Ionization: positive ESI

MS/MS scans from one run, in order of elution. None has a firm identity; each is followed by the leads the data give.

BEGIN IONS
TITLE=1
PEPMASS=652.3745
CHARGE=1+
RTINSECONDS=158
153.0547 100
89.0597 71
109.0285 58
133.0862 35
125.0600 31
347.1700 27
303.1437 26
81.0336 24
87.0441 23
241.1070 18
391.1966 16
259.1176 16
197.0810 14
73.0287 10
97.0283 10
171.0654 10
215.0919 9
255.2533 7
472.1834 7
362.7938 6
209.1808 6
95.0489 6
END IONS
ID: C27H58NO16+; most likely C27H54O16 as [M+NH4]+. No structure assigned. This scan alone may not settle the call. Confidence 0.88.
Annotated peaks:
  73.0287: C3H5O2+
  81.0336: C5H5O+
  87.0441: C4H7O2+
  89.0597: C4H9O2+
  95.0489: C6H7O+
  97.0283: C5H5O2+
  109.0285: C6H5O2+
  125.0600: C7H9O2+
  133.0862: C6H13O3+
  153.0547: C8H9O3+
  171.0654: C8H11O4+
  197.0810: C10H13O4+
  215.0919: C10H15O5+
  241.1070: C12H17O5+
  259.1176: C12H19O6+
  303.1437: C14H23O7+
  347.1700: C16H27O8+

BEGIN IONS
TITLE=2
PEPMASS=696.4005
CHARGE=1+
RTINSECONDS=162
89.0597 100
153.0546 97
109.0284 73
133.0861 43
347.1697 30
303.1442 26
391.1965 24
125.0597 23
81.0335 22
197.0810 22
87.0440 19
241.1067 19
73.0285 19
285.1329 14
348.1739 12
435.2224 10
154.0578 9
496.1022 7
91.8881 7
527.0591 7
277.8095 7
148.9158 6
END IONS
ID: Tentative formulas, best first: C33H64NO10P2+ 0.12. By mass alone: 153.0546 C8H9O3+, 133.0861 C6H13O3+, 125.0597 C7H9O2+, 109.0284 C6H5O2+, 89.0597 C4H9O2+, 87.0440 C4H7O2+, 81.0335 C5H5O+, 73.0285 C3H5O2+.

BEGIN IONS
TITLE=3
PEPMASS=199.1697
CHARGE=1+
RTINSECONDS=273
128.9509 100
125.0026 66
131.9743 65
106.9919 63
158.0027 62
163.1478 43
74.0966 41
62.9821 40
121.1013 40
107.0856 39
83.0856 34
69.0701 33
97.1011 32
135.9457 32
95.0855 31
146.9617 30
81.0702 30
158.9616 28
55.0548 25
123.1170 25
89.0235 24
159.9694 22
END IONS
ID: C12H23O2+; most likely C12H22O2 as [M+H]+. No structure assigned. Some main peaks are unassigned, so the spectrum may be mixed.

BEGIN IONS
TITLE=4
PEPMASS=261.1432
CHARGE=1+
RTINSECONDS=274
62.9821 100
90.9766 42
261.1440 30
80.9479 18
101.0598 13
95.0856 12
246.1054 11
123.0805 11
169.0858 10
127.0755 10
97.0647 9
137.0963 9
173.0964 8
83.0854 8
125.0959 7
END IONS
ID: Reads as inorganic or metal-containing ion. Confidence 0.80.

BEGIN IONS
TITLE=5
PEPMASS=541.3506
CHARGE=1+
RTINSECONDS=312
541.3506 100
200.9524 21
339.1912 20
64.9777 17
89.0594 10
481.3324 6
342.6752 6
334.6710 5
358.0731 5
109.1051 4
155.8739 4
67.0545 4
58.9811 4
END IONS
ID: By mass alone: 89.0594 C4H9O2+, 67.0545 C5H7+.

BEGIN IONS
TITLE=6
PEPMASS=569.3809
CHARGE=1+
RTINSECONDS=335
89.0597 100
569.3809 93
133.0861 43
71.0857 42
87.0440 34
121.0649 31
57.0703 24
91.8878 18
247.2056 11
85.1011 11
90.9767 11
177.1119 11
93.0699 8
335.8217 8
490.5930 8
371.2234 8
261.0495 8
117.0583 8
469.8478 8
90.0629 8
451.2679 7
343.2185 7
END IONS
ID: By mass alone: 133.0861 C6H13O3+, 121.0649 C8H9O+, 93.0699 C7H9+, 89.0597 C4H9O2+, 87.0440 C4H7O2+, 85.1011 C6H13+, 71.0857 C5H11+, 57.0703 C4H9+.

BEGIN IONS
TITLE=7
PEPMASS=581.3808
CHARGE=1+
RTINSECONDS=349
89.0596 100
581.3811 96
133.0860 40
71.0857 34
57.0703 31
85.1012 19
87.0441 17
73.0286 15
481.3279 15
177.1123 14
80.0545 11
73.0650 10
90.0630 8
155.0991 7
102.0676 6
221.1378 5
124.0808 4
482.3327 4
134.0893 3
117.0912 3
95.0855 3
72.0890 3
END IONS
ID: Tentative formulas, best first: C29H58O9P+ 0.50. By mass alone: 133.0860 C6H13O3+, 89.0596 C4H9O2+, 87.0441 C4H7O2+, 85.1012 C6H13+, 73.0650 C4H9O+, 73.0286 C3H5O2+, 71.0857 C5H11+, 57.0703 C4H9+.

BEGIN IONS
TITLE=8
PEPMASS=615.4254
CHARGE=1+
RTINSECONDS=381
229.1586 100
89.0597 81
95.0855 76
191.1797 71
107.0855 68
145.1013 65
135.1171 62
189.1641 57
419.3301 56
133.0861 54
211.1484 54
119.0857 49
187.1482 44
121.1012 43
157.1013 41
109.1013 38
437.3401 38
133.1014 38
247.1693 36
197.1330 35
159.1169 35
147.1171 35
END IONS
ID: Best ion formula, uncertain: C37H59O7+. Confidence 0.59.
Annotated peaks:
  95.0855: C7H11+
  107.0855: C8H11+
  109.1013: C8H13+
  119.0857: C9H11+
  121.1012: C9H13+
  133.1014: C10H13+
  135.1171: C10H15+
  145.1013: C11H13+
  147.1171: C11H15+
  157.1013: C12H13+
  159.1169: C12H15+
  187.1482: C14H19+
  189.1641: C14H21+
  191.1797: C14H23+
  197.1330: C15H17+
  211.1484: C16H19+
  229.1586: C16H21O+
  247.1693: C16H23O2+
  419.3301: C30H43O+

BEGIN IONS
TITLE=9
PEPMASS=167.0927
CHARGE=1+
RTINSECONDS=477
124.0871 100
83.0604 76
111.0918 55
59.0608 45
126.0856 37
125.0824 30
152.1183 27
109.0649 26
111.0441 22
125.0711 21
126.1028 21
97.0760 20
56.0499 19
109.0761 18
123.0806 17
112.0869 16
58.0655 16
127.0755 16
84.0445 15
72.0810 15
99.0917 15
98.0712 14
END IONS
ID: C7H11N4O+; most likely C7H10N4O as [M+H]+. No structure assigned. Class: Organonitrogen compounds. This scan alone may not settle the call. Confidence 0.89.
Annotated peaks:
  56.0499: C3H6N+
  58.0655: C3H8N+
  59.0608: C2H7N2+
  72.0810: C4H10N+ loss of C3HN3O
  83.0604: C4H7N2+ loss of C3H4N2O
  84.0445: C4H6NO+ loss of C3H5N3
  97.0760: C5H9N2+ loss of C2H2N2O
  98.0712: C4H8N3+ loss of C3H3NO
  99.0917: C5H11N2+ loss of C2N2O
  109.0761: C6H9N2+ loss of CH2N2O
  111.0918: C6H11N2+ loss of CN2O
  112.0869: C5H10N3+ loss of C2HNO
  124.0871: C6H10N3+ loss of HNCO
  125.0711: C6H9N2O+ loss of CH2N2
  125.0824: C5H9N4+ loss of C2H2O
Ranked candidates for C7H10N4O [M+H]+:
  CC(=O)Nc1nc(C)nc(C)n1 (in silico), p=6%
  CC(=O)Nc1nnc(C)c(C)n1 (in silico), p=5%
  N-[6-(methylamino)pyrimidin-4-yl]acetamide, CNc1cc(NC(C)=O)ncn1, p=4%
  other, p=85%
